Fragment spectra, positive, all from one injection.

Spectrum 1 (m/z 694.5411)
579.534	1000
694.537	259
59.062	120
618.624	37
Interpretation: Ion formula probably C37H77NO8P+. A better scan would help confirm this. It comes off at 8.6 min.

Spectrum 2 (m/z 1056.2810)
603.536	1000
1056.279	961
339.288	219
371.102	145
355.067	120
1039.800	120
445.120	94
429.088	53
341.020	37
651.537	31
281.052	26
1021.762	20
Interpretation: Reads as siloxane background ion. A better scan would help confirm this. It comes off at 8.6 min.

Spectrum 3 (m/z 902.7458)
902.738	1000 [C55H100NO8+ precursor]
631.494	229 [C39H67O6+]
603.462	199 [C37H63O6+]
575.504	170 [C37H67O4+]
629.477	109 [C39H65O6+]
885.721	83 [C55H97O8+ loss of NH3]
293.211	62 [C18H29O3+]
605.478	55 [C37H65O6+]
867.706	34 [C55H95O7+ loss of H2O + NH3]
842.596	13
625.520	12 [C41H69O4+]
577.521	11
603.538	11
843.618	10
Interpretation: Ion formula probably C55H100NO8+. It comes off at 8.7 min.

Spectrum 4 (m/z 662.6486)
644.634	1000 [C43H82NO2+ loss of H2O]
662.642	433 [C43H84NO3+ precursor]
264.266	211
626.632	73
278.283	72 [C19H36N+]
547.474	52
645.603	46
282.277	37
614.617	27
627.532	24
525.905	22
Interpretation: Ion C43H84NO3+, likely [M+H]+ of C43H83NO3; structure open. A better scan would help confirm this. It comes off at 8.7 min.

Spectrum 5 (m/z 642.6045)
607.566	1000 [C39H75O4+ loss of H2O + NH3]
341.305	184 [C21H41O3+]
642.604	145 [C39H80NO5+ precursor]
625.578	28
Interpretation: Ion formula probably C39H80NO5+. It comes off at 8.8 min.

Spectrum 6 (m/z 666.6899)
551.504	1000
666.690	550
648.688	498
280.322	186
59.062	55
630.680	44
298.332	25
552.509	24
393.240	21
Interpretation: Reads as inorganic or metal-containing ion. It comes off at 8.9 min.

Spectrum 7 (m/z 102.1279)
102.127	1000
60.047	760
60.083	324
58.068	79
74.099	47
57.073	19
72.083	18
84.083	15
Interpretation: Ion formula probably C6H16N+. It comes off at 8.9 min.

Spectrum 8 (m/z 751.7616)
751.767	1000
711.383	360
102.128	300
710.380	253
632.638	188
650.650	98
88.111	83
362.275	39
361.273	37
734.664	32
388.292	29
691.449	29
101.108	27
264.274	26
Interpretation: Small ions: 102.128 C6H16N+, 101.108 C5H13N2+, 88.111 C5H14N+. It comes off at 8.9 min.

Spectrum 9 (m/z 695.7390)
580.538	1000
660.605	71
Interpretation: Reads as inorganic or metal-containing ion. It comes off at 9.0 min.

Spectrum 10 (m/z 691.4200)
413.267	1000
691.421	350 [C40H60NaO8+ precursor]
301.140	282 [C16H22NaO4+]
576.513	47
Interpretation: Ion formula probably C40H60NaO8+. It comes off at 9.0 min.

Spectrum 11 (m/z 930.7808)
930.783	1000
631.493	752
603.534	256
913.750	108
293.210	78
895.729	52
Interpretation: Mass differences fit NH3 to 913.750. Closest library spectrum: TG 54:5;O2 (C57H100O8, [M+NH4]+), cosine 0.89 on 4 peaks; too weak to name it. It comes off at 9.0 min.

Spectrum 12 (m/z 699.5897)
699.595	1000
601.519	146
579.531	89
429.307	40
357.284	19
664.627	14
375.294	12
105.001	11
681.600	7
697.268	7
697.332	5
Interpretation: Reads as inorganic or metal-containing ion. It comes off at 9.0 min.

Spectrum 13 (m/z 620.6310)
602.619	1000 [C41H80NO+ loss of H2O]
252.268	299 [C17H34N+]
620.637	181 [C41H82NO2+ precursor]
525.227	33
603.584	23
Interpretation: Ion formula probably C41H82NO2+. A better scan would help confirm this. It comes off at 9.1 min.

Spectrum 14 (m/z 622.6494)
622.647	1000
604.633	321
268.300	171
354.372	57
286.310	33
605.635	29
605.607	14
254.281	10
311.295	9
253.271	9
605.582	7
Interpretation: Ion formula probably C41H84NO2+. A better scan would help confirm this. It comes off at 9.1 min.

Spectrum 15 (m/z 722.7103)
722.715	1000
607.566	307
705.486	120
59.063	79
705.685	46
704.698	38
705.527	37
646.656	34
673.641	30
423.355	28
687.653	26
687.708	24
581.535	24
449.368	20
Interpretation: Mass differences fit H2O to 704.698. It comes off at 9.1 min.

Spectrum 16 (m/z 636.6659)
636.665	1000 [C42H86NO2+ precursor]
618.655	439 [C42H84NO+ loss of H2O]
268.300	293 [C18H38N+]
368.389	131 [C24H50NO+]
286.311	62 [C18H40NO+]
619.647	15
634.639	9
Interpretation: Tentatively N-[(2S,3R)-3-hydroxyoctadecan-2-yl]tetracosanamide, CCCCCCCCCCCCCCCCCCCCCCCC(=O)NC(C)C(O)CCCCCCCCCCCCCCC or a related isomer (C42H85NO2, [M+H]+). It comes off at 9.3 min.
Chance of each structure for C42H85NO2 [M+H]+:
  N-[(2S,3R)-3-hydroxyoctadecan-2-yl]tetracosanamide, CCCCCCCCCCCCCCCCCCCCCCCC(=O)NC(C)C(O)CCCCCCCCCCCCCCC: 0.53
  N-(1-hydroxyoctadecan-2-yl)tetracosanamide, CCCCCCCCCCCCCCCCCCCCCCCC(=O)NC(CO)CCCCCCCCCCCCCCCC: 0.05
  something else: 0.42

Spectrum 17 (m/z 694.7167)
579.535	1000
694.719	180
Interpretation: Reads as inorganic or metal-containing ion. It comes off at 9.3 min.

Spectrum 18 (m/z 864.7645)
864.767	1000 [C53H102NO7+ precursor]
591.499	602 [C37H67O5+]
847.736	292 [C53H99O7+ loss of NH3]
551.505	129 [C35H67O4+]
565.484	125 [C35H65O5+]
577.522	111
549.489	81 [C35H65O4+]
593.513	47 [C37H69O5+]
573.488	32
829.728	27 [C53H97O6+ loss of H2O + NH3]
519.439	27 [C33H59O4+]
575.506	23
619.531	15
563.476	13
Interpretation: Ion formula probably C53H102NO7+. It comes off at 9.5 min.

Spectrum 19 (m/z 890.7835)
890.781	1000 [C55H104NO7+ precursor]
617.513	430 [C39H69O5+]
873.757	428 [C55H101O7+ loss of NH3]
591.498	425 [C37H67O5+]
577.520	234 [C37H69O4+]
575.504	99 [C37H67O4+]
619.529	67 [C39H71O5+]
603.532	45 [C39H71O4+]
573.487	44 [C37H65O4+]
855.746	39 [C55H99O6+ loss of H2O + NH3]
551.504	36 [C35H67O4+]
601.522	34
589.486	22
279.232	17 [C18H31O2+]
Interpretation: Ion formula probably C55H104NO7+. It comes off at 9.6 min.

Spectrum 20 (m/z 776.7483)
758.736	1000 [C50H96NO3+ loss of H2O]
776.749	656 [C50H98NO4+ precursor]
502.501	228
264.267	227 [C18H34N+]
522.524	135 [C34H68NO2+]
591.549	128
520.509	76 [C34H66NO2+]
591.521	61
741.745	53
385.266	41
759.742	33
577.530	32
494.484	31
715.416	30
Interpretation: Tentatively CCCCCCCCCCCCCC=CC(O)C(COC(=O)CCCCCCCCCCCCCCC)NC(=O)CCCCCCCCCCCCCCC or a related isomer (C50H97NO4, [M+H]+). It comes off at 9.6 min.
Chance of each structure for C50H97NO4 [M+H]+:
  CCCCCCCCCCCCCC=CC(O)C(COC(=O)CCCCCCCCCCCCCCC)NC(=O)CCCCCCCCCCCCCCC: 0.66
  CCCCCCCCCCCCCC=CC(O)C(CO)N(C(=O)CCCCCCCCCCCCCCC)C(=O)CCCCCCCCCCCCCCC: 0.04
  something else: 0.30

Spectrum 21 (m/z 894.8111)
577.520	1000 [C37H69O4+]
894.814	616 [C55H108NO7+ precursor]
603.534	372
859.777	243 [C55H103O6+ loss of H2O + NH3]
877.785	107 [C55H105O7+ loss of NH3]
877.753	42
575.503	37
829.672	33
579.542	29
Interpretation: Ion formula probably C55H108NO7+. It comes off at 9.6 min.

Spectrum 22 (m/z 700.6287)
683.597	1000 [C42H83O4S+ loss of NH3]
700.628	500 [C42H86NO4S+ precursor]
413.308	275
143.015	133
602.518	104 [C35H72NO4S+ loss of C7H14]
580.542	80
431.314	21
Interpretation: Tentatively octadecyl 3-(3-octadecoxy-3-oxopropyl)sulfanylpropanoate, CCCCCCCCCCCCCCCCCCOC(=O)CCSCCC(=O)OCCCCCCCCCCCCCCCCCC or a related isomer (C42H82O4S, [M+NH4]+). It comes off at 10.0 min.
Chance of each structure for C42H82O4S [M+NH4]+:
  octadecyl 3-(3-octadecoxy-3-oxopropyl)sulfanylpropanoate, CCCCCCCCCCCCCCCCCCOC(=O)CCSCCC(=O)OCCCCCCCCCCCCCCCCCC: 0.52
  CC(C)CCCCCCCCCCCCCCCOC(=O)CCSCCC(=O)OCCCCCCCCCCCCCCCC(C)C: 0.11
  something else: 0.37

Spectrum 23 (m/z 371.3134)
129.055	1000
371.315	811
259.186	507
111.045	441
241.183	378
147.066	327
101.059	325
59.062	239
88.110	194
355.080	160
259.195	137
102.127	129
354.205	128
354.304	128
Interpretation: Small ions: 129.055 C6H9O3+, 111.045 C6H7O2+. It comes off at 10.3 min.

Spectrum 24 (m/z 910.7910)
875.807	1000
637.576	886 [C40H77O5+]
577.520	712 [C37H69O4+]
611.560	629 [C38H75O5+]
651.556	576 [C40H75O6+]
828.711	476 [C52H94NO6+ loss of C6H10]
893.816	363
563.537	300 [C37H71O3+]
537.522	299 [C35H69O3+]
625.534	189
551.500	183 [C35H67O4+]
313.273	111 [C19H37O3+]
387.309	100 [C22H43O5+]
589.519	84 [C38H69O4+]
Interpretation: Ion formula probably C58H104NO6+. It comes off at 10.3 min.

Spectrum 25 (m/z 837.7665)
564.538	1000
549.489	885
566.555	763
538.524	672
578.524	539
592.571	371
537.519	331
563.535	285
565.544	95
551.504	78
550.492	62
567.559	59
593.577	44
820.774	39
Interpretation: The ion is C51H101N2O6+. This ion alone may not settle the call. It comes off at 10.3 min.

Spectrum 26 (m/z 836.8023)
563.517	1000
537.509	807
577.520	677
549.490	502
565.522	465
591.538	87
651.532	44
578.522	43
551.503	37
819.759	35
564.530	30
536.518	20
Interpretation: Ion formula probably C53H106NO5+. It comes off at 10.3 min.

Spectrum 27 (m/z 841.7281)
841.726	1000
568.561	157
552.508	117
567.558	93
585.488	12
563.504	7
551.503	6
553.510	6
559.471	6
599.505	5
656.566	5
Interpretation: The ion is C52H98NaO6+. This ion alone may not settle the call. It comes off at 10.5 min.

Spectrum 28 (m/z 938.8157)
856.748	1000 [C55H100O6+•]
903.837	315
651.554	281 [C40H75O6+]
665.607	261 [C42H81O5+]
921.808	219 [C60H107NO5+•]
577.518	211 [C37H69O4+]
591.537	194
639.593	193 [C40H79O5+]
565.552	135 [C37H73O3+]
639.537	93 [C42H71O4+]
617.554	89
637.519	65 [C42H69O4+]
653.557	56
313.264	54
Interpretation: Ion formula probably C60H108NO6+. It comes off at 10.5 min.

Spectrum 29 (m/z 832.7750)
575.504	1000 [C37H67O4+]
832.773	831 [C53H102NO5+ precursor]
551.501	293 [C35H67O4+]
577.518	156 [C37H69O4+]
549.486	124 [C35H65O4+]
240.267	36
547.467	31
815.756	27
Interpretation: Ion formula probably C53H102NO5+. It comes off at 10.7 min.

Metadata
Method: QTOF positive mode
Run type: pooled QC
Study: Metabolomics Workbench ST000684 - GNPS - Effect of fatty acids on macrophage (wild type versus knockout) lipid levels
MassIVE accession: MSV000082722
